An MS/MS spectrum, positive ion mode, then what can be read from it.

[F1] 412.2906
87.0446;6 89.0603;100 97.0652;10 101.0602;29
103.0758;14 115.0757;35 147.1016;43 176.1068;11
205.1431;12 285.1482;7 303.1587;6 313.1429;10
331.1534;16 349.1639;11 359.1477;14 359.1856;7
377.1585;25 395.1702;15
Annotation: Best ion formula, uncertain: C19H42NO8+. Estimated probability 0.57. Retention time: 361 s.
Assigned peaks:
  m/z 87.0446 C4H7O2+
  m/z 89.0603 C4H9O2+
  m/z 97.0652 C6H9O+
  m/z 101.0602 C5H9O2+
  m/z 103.0758 C5H11O2+
  m/z 115.0757 C6H11O2+
  m/z 147.1016 C7H15O3+
  m/z 176.1068 C11H14NO+
  m/z 205.1431 C10H21O4+

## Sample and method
Species named by the depositors: Bacillariophyta
MS platform: Q Exactive
Preparation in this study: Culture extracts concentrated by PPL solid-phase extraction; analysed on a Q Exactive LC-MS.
Extract: PPL solid-phase extraction
Study: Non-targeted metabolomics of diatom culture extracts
